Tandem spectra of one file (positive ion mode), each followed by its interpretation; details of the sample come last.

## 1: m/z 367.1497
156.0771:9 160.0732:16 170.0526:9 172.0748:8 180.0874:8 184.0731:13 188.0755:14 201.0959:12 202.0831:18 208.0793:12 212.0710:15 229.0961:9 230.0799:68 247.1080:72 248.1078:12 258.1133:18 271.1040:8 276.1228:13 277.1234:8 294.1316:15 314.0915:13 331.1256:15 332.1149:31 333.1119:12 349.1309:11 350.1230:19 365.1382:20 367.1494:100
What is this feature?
[M+H]+ of C17H22N2O7; a weak lead is Tryptophan 2-C-mannoside, NC(Cc1c(C2OC(CO)C(O)C(O)C2O)[nH]c2ccccc12)C(=O)O or something close to it. Estimated probability 0.62. Observed at 36 s.
Structure candidates for C17H22N2O7 [M+H]+, most likely first: Tryptophan 2-C-mannoside, NC(Cc1c(C2OC(CO)C(O)C(O)C2O)[nH]c2ccccc12)C(=O)O: 38% | O=C(O)C1Cc2c([nH]c3ccccc23)C(C(O)C(O)C(O)C(O)CO)N1: 9% | something else: 53%

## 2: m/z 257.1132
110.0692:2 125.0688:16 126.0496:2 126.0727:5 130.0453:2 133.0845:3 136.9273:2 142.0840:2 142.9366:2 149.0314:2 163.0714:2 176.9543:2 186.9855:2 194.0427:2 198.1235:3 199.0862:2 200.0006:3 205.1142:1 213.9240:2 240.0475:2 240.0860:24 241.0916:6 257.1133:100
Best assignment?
Ion formula probably C11H17N2O5+. A better scan would help confirm this. Estimated probability 0.70. Observed at 28 s.
Structure candidates for C11H16N2O5 [M+H]+, most likely first: 1-(beta-Ribofuranosyl)-1,4-dihydronicotinamide, NC(=O)C1=CN(C2OC(CO)C(O)C2O)C=CC1: 26% | C=C1NC(=O)C(C)=CN1C1OC(CO)C(O)C1O: 5% | Cc1cn(C2OC(CO)C(O)C2O)c(=O)nc1C: 4% | something else: 65%

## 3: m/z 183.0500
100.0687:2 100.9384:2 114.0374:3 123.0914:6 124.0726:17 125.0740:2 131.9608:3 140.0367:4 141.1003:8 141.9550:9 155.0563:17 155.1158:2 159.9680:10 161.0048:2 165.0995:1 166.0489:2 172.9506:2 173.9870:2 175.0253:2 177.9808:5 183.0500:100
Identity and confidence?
Ion formula probably C6H7N4O3+. A better scan would help confirm this. Observed at 32 s.

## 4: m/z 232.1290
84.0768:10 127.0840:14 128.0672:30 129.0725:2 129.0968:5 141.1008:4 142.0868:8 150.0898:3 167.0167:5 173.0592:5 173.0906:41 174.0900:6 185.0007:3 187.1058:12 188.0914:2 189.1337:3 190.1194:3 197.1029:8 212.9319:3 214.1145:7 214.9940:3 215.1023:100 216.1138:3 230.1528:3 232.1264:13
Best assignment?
Tentatively N-acetylhomocitrulline, CC(=O)NC(CCCCNC(N)=O)C(=O)O (C9H17N3O4, [M+H]+). Class: Carboxylic acids and derivatives. Estimated probability 0.54. Observed at 30 s.
Structure candidates, most likely first: N-acetylhomocitrulline, CC(=O)NC(CCCCNC(N)=O)C(=O)O as [M+H]+: 54% | N-[4-(2,5-dioxo-1,3-oxazolidin-4-yl)butyl]acetamide, CC(=O)NCCCCC1NC(=O)OC1=O as [M+NH4]+: 4% | (5-acetamido-6-amino-6-oxohexyl)carbamic acid, CC(=O)NC(CCCCNC(=O)O)C(N)=O as [M+H]+: 3% | something else: 39%

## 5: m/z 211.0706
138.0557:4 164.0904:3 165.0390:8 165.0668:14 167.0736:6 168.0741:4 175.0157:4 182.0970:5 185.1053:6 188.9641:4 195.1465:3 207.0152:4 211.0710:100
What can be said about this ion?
Composition C9H11N2O4+; not identified further. A better scan would help confirm this. Observed at 41 s.

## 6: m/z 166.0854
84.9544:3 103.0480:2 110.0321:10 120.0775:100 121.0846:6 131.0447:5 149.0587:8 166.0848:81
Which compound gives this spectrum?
Ion formula probably C9H12NO2+. A better scan would help confirm this. Observed at 40 s.

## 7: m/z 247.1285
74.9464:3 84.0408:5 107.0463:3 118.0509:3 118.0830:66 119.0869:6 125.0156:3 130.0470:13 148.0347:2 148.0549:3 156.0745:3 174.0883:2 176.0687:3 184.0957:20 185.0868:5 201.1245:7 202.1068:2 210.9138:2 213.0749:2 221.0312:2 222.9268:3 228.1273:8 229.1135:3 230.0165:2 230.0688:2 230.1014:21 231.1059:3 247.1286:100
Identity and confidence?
Composition C10H19N2O5+; not identified further. A better scan would help confirm this. Observed at 35 s.

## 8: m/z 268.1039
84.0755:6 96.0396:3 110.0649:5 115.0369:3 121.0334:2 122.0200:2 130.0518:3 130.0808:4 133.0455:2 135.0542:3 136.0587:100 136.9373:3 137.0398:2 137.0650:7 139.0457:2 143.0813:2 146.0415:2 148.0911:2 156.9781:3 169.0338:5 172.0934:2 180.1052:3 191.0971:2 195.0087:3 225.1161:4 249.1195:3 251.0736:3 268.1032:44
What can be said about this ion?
[M+H]+ of C10H13N5O4; a weak lead is Adenosine, Nc1ncnc2c1ncn2C1OC(CO)C(O)C1O or something close to it. A better scan would help confirm this. Estimated probability 0.61. Observed at 24 s.
Structure candidates for C10H13N5O4 [M+H]+, most likely first: Adenosine, Nc1ncnc2c1ncn2C1OC(CO)C(O)C1O: 30% | something else: 70%

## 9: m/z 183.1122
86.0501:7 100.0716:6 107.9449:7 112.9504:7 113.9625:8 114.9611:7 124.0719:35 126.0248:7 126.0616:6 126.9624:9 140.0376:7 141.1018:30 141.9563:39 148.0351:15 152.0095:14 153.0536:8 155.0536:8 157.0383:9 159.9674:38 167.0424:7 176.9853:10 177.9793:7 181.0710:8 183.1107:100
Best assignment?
Composition C9H15N2O2+; not identified further. A better scan would help confirm this. Observed at 33 s.

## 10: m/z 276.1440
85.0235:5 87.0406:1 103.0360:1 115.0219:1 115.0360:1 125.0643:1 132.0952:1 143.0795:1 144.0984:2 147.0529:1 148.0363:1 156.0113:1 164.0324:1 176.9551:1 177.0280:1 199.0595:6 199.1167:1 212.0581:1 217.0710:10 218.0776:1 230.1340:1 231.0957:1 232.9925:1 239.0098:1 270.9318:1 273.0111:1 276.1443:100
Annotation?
Peaks explained: 217.0710 C9H13O6+, 199.0595 C9H11O5+. Ion formula probably C12H22NO6+. Class: Fatty Acyls. Estimated probability 0.86. Observed at 26 s.

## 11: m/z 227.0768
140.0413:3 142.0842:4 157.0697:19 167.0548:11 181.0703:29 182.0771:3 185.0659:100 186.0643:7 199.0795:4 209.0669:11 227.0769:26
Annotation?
[M+H]+ of C8H10N4O4, probably 5-Acetylamino-6-formylamino-3-methyluracil, CC(=O)Nc1c(NC=O)[nH]c(=O)n(C)c1=O. Class: Organonitrogen compounds. Estimated probability 0.79. Observed at 23 s.
Structure candidates for C8H10N4O4 [M+H]+, most likely first: 5-Acetylamino-6-formylamino-3-methyluracil, CC(=O)Nc1c(NC=O)[nH]c(=O)n(C)c1=O: 79% | something else: 21%

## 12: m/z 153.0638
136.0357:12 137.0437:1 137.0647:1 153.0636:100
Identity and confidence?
Ion formula probably C5H10N2NaO2+. A better scan would help confirm this. Estimated probability 0.79. Observed at 26 s.

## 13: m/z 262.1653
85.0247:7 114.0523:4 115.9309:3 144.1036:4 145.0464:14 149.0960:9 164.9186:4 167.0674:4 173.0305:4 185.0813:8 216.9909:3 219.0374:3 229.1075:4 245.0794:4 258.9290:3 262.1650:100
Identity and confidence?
Composition C12H24NO5+; not identified further. A better scan would help confirm this. Observed at 31 s.

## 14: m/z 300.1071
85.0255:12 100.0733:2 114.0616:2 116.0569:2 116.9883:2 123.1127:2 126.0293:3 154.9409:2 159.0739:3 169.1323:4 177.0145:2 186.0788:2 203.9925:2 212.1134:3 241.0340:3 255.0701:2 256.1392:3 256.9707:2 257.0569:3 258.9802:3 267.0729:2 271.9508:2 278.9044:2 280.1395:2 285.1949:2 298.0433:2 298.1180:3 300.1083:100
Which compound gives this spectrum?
Ion formula probably C13H18NO7+. A better scan would help confirm this. Observed at 25 s.

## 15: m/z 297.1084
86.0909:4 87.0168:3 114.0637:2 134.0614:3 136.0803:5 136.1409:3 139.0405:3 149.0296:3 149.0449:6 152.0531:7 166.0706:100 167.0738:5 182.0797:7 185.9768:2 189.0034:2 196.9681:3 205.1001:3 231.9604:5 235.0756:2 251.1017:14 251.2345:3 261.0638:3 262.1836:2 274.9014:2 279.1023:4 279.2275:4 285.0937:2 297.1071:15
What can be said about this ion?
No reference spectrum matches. Tentative formulas, best first: C13H17N2O6+ 0.79. Top candidate: [M+H]+ of C13H16N2O6. If C13H17N2O6+: main product ions: 251.1017 C12H15N2O4+, 182.0797 C9H12NO3+, 166.0706 C5H12NO5+, 152.0531 C4H10NO5+, 149.0449 C5H9O5+. Neutral losses: CH2O2 to 251.1017. Observed at 42 s.

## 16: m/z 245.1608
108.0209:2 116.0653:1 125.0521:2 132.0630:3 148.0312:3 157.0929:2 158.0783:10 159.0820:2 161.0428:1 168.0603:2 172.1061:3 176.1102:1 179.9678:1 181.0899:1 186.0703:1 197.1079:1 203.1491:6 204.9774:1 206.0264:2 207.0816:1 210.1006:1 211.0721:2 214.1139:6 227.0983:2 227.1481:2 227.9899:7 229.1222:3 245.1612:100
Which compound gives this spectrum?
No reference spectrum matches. Formula: undetermined. Neutral losses: H2O to 227.1481, C2H2O to 203.1491. Observed at 24 s.

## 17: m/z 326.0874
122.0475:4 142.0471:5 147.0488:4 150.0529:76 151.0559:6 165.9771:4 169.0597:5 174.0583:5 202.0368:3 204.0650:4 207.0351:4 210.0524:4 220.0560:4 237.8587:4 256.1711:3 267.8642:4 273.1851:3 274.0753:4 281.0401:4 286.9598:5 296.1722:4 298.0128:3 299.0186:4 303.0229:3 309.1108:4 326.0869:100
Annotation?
C14H16NO8+; most likely C14H15NO8 as [M+H]+. No structure assigned. Class: Organooxygen compounds. A better scan would help confirm this. Estimated probability 0.87. Observed at 28 s.

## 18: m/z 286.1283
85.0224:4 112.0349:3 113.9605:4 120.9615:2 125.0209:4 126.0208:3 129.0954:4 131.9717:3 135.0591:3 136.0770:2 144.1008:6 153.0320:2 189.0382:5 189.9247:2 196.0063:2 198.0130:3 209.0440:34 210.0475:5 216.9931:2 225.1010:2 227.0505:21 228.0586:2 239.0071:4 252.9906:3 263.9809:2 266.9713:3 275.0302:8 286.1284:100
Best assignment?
Composition C13H20NO6+; not identified further. A better scan would help confirm this. Observed at 30 s.

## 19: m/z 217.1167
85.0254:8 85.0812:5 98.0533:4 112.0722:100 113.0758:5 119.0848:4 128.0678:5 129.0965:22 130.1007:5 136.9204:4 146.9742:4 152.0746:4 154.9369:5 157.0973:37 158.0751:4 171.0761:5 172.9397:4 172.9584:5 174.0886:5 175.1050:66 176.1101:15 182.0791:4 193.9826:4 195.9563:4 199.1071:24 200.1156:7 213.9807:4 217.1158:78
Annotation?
Composition C9H17N2O4+; not identified further. A better scan would help confirm this. Observed at 28 s.

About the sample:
Sample origin: Homo sapiens
Instrument: maXis
Sample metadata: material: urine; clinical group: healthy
Title: DrugMetabolism
Repository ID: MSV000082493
